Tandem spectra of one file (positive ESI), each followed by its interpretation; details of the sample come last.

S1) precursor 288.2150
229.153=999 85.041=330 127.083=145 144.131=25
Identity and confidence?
Tentative composition C15H30NO4+. A better scan would help confirm this. Some main peaks are unassigned, so the spectrum may be mixed. Observed at 634 s.

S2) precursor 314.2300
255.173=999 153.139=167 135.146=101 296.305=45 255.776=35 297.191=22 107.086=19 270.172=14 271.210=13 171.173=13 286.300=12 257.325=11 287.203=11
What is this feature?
Tentative composition C17H32NO4+. A better scan would help confirm this. Some main peaks are unassigned, so the spectrum may be mixed. Observed at 653 s.

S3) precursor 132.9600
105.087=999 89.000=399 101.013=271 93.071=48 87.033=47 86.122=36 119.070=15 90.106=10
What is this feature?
Reads as inorganic or metal-containing ion. A better scan would help confirm this. Observed at 661 s.

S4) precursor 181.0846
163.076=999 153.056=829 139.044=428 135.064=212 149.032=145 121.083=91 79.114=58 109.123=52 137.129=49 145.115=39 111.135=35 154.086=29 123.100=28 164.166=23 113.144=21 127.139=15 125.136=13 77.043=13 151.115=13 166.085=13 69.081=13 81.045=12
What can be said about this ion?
Tentative composition C10H13O3+. A better scan would help confirm this. Observed at 671 s.
Fragment ions: 153.056 = C8H9O3+ loss of C2H4; 163.076 = C10H11O2+ loss of H2O

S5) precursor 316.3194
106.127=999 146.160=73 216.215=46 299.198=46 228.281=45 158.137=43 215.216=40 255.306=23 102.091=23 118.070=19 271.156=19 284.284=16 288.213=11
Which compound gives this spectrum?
Tentative composition C19H42NO2+. A better scan would help confirm this. Some main peaks are unassigned, so the spectrum may be mixed. Observed at 676 s.

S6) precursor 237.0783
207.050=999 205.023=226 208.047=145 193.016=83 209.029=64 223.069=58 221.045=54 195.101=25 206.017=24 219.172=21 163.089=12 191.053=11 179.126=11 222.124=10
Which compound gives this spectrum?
Reads as siloxane background ion. A better scan would help confirm this. Observed at 691 s.

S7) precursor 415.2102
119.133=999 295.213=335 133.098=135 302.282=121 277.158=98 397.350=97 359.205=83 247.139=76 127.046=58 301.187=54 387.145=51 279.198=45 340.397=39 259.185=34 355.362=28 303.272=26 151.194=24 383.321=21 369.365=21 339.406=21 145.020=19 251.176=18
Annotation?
Tentative composition C24H31O6+. A better scan would help confirm this. Some main peaks are unassigned, so the spectrum may be mixed. Observed at 691 s.

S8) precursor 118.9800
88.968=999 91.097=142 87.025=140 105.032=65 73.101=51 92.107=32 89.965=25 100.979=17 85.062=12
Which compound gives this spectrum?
Reads as inorganic or metal-containing ion. A better scan would help confirm this. Observed at 701 s.

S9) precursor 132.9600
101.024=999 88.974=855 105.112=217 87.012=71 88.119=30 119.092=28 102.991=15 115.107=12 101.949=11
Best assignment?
Reads as inorganic or metal-containing ion. A better scan would help confirm this. Observed at 702 s.

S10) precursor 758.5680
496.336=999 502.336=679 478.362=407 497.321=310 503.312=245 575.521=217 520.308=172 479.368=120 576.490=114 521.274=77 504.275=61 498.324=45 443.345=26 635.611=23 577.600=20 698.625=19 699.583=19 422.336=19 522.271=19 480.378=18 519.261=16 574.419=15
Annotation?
Tentative composition C42H81NO8P+. A better scan would help confirm this. Observed at 703 s.
Fragment ions: 478.362 = C25H53NO5P+; 496.336 = C24H51NO7P+; 497.321 = C24H50O8P+; 503.312 = C26H48O7P+; 504.275 = C24H43NO8P+; 520.308 = C25H47NO8P+

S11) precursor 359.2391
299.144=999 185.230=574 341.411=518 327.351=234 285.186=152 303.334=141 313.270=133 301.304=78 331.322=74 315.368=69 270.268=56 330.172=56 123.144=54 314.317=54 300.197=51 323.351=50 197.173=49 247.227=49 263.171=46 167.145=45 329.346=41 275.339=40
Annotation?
Reads as siloxane background ion. A better scan would help confirm this. Observed at 708 s.

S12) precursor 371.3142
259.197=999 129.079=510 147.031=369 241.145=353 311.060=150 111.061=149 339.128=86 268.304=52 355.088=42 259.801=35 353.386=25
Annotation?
Tentative composition C22H43O4+. A better scan would help confirm this. Some main peaks are unassigned, so the spectrum may be mixed. Observed at 708 s.

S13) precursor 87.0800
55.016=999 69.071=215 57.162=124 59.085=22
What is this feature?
Ion formula C5H11O+; adduct and structure open. A better scan would help confirm this. Some main peaks are unassigned, so the spectrum may be mixed. Observed at 713 s.

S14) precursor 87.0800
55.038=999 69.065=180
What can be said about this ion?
Ion formula C5H11O+; adduct and structure open. A better scan would help confirm this. Some main peaks are unassigned, so the spectrum may be mixed. Observed at 714 s.

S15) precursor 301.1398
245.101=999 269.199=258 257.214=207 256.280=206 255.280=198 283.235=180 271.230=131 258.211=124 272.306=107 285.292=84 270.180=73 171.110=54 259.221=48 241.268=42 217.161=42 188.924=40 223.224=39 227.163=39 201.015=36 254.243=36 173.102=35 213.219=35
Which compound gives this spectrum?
Ion formula C16H22NaO4+; adduct and structure open. This ion alone may not settle the call. Some main peaks are unassigned, so the spectrum may be mixed. Observed at 717 s.

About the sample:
Species: Homo sapiens
Instrument: LTQ Orbitrap Velos (Thermo Scientific)
Material: maternal plasma
Data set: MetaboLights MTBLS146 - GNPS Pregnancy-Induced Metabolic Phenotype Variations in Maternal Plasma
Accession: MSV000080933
